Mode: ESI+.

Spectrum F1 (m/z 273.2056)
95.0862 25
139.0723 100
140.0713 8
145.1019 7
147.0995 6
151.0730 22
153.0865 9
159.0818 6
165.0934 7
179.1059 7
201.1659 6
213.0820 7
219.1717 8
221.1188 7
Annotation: Best ion formula, uncertain: C15H29O4+. Some main peaks are unassigned, so the spectrum may be mixed. Eluted at 3.4 min.

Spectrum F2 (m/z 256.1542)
109.0653 53 C7H9O+ (C6H13NO3 lost)
109.1008 18 C8H13+ (C5H9NO4 lost)
119.0846 5 C9H11+ (C4H11NO4 lost)
126.1264 9
136.1104 17
137.0964 75 C9H13O+ (C4H9NO3 lost)
138.0996 8
154.1221 100 C9H16NO+ (C4H6O3 lost)
155.1269 14
181.0738 9
182.0841 21
196.1317 7
237.1387 26
238.1456 8
Annotation: Best ion formula, uncertain: C13H22NO4+. (p = 0.87). Eluted at 3.4 min.

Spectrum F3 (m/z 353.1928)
133.1010 11 C10H13+
153.0918 11 C9H13O2+
163.1162 9
171.1143 16
183.1152 10
205.1271 10
273.1159 7
291.1929 100 C16H28NaO3+ (CH2O3 lost)
292.1982 23
335.1727 8
351.1449 14
351.1714 16
351.2149 11
353.1924 59 precursor
Annotation: Best ion formula, uncertain: C17H30NaO6+. (p = 0.63). Eluted at 3.4 min.

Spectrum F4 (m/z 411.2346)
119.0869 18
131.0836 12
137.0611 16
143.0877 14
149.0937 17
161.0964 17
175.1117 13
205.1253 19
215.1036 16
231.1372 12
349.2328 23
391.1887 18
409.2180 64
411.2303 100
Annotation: Ranked ion formulas (unconfirmed): C20H36NaO7+ (score 0.09, explains 49%). Eluted at 3.6 min.

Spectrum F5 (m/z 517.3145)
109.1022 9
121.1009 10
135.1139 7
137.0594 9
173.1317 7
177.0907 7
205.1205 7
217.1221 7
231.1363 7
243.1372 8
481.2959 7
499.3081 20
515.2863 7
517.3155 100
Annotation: Best ion formula, uncertain: C30H45O7+. Eluted at 3.6 min.

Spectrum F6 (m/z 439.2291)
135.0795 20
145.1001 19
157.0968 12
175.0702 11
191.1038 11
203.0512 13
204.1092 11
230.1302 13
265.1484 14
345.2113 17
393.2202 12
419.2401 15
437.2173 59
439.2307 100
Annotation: Best ion formula, uncertain: C21H36NaO8+. This scan alone may not settle the call. Eluted at 3.7 min.

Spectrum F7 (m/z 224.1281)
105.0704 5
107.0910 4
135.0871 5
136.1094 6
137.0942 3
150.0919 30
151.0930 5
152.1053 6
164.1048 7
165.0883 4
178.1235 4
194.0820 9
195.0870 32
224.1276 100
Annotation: Best ion formula, uncertain: C12H18NO3+. This scan alone may not settle the call. Eluted at 3.7 min.

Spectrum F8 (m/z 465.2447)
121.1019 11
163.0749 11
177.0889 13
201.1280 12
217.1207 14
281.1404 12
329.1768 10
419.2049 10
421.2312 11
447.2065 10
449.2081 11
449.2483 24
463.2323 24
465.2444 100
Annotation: Best ion formula, uncertain: C23H38NaO8+. Eluted at 3.7 min.

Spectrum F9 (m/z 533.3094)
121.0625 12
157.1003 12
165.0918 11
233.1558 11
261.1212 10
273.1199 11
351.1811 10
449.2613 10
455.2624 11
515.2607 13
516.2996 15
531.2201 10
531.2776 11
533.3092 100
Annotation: Best ion formula, uncertain: C30H45O8+. Eluted at 3.7 min.

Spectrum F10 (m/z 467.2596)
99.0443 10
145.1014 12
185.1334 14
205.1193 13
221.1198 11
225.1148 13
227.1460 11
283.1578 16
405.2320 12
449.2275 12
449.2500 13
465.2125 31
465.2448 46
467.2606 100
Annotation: Best ion formula, uncertain: C23H40NaO8+. This scan alone may not settle the call. Eluted at 3.7 min.

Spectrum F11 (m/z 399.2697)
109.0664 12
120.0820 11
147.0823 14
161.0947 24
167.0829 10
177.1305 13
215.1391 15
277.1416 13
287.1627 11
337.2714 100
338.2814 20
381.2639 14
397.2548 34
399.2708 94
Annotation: Unassigned. Eluted at 3.7 min.

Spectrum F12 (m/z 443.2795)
109.1014 20 C8H13+
121.0999 21
145.1018 20 C11H13+
147.1144 23
159.1154 18
171.1158 22 C13H15+
177.0907 100 C11H13O2+
178.0912 23
183.1128 22
185.1313 21 C14H17+
191.1033 18
243.2114 23 C18H27+
271.2060 35 C19H27O+ (C8H12O4 lost)
289.2153 81 C19H29O2+ (C8H10O3 lost)
Annotation: Best ion formula, uncertain: C27H39O5+. Class: Prenol lipids. (p = 0.84). Eluted at 3.8 min.
Structure candidates for C27H38O5 [M+H]+, most likely first: CC(=CCc1cc(O)cc(C)c1O)CC(=O)CC1(C)CCCC1(C)C(=O)C=CC(C)(C)O, p=0.19; CC(=CC(=O)CC(C)=CCc1cc(O)cc(C)c1O)CCCC(C)C(=O)C=CC(C)(C)O, p=0.07; C=C(CCC=C(C)C(O)C(O)C=C(C)C)C(=O)CCC1(C)CCc2cc(O)cc(C)c2O1, p=0.05; CC(=CC(=O)CC(C)=CCc1cc(O)cc(C)c1O)CCC=C(C)C(O)CC1OC1(C)C, p=0.05; none of these, p=0.64

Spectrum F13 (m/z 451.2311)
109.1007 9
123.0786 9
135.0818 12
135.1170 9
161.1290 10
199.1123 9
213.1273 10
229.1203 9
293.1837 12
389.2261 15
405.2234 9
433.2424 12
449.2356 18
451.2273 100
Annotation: Best ion formula, uncertain: C22H36NaO8+. This scan alone may not settle the call. Eluted at 3.9 min.

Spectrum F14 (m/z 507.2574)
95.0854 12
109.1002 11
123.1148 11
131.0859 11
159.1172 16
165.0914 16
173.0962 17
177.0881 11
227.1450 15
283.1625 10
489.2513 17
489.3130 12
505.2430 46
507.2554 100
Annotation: Best ion formula, uncertain: C27H39O9+. This scan alone may not settle the call. Eluted at 3.9 min.

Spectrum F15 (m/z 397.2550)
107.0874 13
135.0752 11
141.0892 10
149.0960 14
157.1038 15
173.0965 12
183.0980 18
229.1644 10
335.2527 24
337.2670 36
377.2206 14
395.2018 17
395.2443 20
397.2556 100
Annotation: Low-mass fragments fit 149.0960 C10H13O+. Eluted at 4.0 min.

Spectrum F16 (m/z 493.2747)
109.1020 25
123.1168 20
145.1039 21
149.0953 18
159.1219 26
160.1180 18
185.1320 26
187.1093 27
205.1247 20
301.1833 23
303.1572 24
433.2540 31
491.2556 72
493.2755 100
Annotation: Best ion formula, uncertain: C25H42NaO8+. This scan alone may not settle the call. Eluted at 4.0 min.

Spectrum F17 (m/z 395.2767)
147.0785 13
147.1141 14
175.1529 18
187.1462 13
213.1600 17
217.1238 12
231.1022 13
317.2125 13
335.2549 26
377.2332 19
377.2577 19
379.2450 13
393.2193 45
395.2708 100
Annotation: Mass differences fit C2H4O2 to 335.2549. Eluted at 4.1 min.

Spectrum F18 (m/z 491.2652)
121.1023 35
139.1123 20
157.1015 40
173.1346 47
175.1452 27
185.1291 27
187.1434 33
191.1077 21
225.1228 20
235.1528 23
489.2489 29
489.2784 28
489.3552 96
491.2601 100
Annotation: Low-mass fragments fit 157.1015 C12H13+, 139.1123 C9H15O+. Eluted at 4.1 min.

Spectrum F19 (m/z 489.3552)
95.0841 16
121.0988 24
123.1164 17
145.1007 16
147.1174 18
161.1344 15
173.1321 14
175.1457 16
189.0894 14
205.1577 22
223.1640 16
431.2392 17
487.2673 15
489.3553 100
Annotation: The ion is C30H49O5+. Eluted at 4.1 min.

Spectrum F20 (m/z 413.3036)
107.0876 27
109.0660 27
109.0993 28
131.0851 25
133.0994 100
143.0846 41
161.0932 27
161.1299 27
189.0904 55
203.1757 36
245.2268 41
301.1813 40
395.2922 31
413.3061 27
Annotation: Best ion formula, uncertain: C27H41O3+. Eluted at 4.2 min.

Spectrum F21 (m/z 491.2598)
109.1022 25
121.1012 26 C9H13+
133.1003 27 C10H13+
145.1009 48 C11H13+
173.1315 42 C13H17+
177.1618 39
187.1472 60 C14H19+
205.1587 62 C14H21O+
223.1720 25
233.1535 30 C15H21O2+
287.1980 26 C17H28NaO2+
489.2493 26
489.3571 100
491.2631 62 precursor
Annotation: Best ion formula, uncertain: C25H40NaO8+. This scan alone may not settle the call. (p = 0.78). Eluted at 4.2 min.

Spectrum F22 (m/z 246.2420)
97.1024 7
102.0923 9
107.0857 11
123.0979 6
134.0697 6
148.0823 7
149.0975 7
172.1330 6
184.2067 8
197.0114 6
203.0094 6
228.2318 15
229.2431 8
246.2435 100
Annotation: Best ion formula, uncertain: C14H32NO2+. Eluted at 4.3 min.

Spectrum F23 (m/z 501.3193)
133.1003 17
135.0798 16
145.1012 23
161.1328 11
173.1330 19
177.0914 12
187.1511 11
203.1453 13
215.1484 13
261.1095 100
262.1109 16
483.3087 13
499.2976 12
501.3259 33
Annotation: Best ion formula, uncertain: C30H45O6+. This scan alone may not settle the call. Eluted at 4.3 min.

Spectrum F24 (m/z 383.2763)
135.1195 17
162.0211 9
162.0652 9
173.0982 10
173.1331 10 C13H17+
185.0939 9
189.0863 9
205.1294 10
225.1339 11
271.1648 10
272.2257 9
321.2758 100 C19H38NaO2+ (CH2O3 lost)
381.2295 10
383.2803 47 precursor
Annotation: Best ion formula, uncertain: C20H40NaO5+. Another ion of the same compound would help confirm this. (p = 0.80). Eluted at 4.6 min.

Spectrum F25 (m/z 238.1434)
109.0651 5 C7H9O+ (C6H11NO2 lost)
119.0849 4
136.1116 18 C9H14N+ (C4H6O3 lost)
137.0960 3
148.0750 11 C9H10NO+ (C4H10O2 lost)
149.0812 2
150.1273 4
178.1219 100 C11H16NO+ (C2H4O2 lost)
179.1257 15
238.1431 10 precursor
Annotation: Likely formula C13H19NO3 ([M+H]+, ion C13H20NO3+). (p = 0.86). Eluted at 4.6 min.

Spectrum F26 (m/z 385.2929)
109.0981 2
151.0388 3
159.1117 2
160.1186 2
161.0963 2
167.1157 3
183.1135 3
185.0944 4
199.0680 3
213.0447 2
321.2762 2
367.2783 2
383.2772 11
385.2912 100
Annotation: Mass differences fit CH2O2 + H2O to 321.2762. Eluted at 4.6 min.

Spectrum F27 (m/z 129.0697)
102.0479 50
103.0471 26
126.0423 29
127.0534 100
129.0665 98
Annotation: The ion is C10H9+. This scan alone may not settle the call. Eluted at 4.7 min.

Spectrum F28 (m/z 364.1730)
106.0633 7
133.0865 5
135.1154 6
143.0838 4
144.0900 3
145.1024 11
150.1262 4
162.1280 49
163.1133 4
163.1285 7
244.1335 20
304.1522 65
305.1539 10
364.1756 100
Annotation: Mass differences fit C2H4O2 to 304.1522. Low-mass fragments fit 162.1280 C11H16N+, 133.0865 C6H13O3+. Eluted at 4.8 min.

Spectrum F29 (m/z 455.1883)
105.0696 38 C8H9+
106.0735 7
133.1006 96 C10H13+
134.1047 8
165.0881 16 C8H14NaO2+
193.1215 13 C12H17O2+
215.1018 7
229.1573 6 C14H22NaO+
275.1245 25 C14H20NaO4+ (C6H12O6 lost)
335.1481 36 C18H23O6+ (C2H9NaO4 lost)
336.1494 7
395.1671 100 C18H28NaO8+ (C2H4O2 lost)
396.1689 10
455.1866 76 precursor
Annotation: Likely formula C20H32O10 ([M+Na]+, ion C20H32NaO10+). This scan alone may not settle the call. (p = 0.81). Eluted at 4.8 min.

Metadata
Source: Atta texana
Acquired on: maXis
Extract: dichloromethane-methanol (2:1)
Setting: fungus garden layer D
Method: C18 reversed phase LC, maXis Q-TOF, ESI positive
Material: fungus garden
Study: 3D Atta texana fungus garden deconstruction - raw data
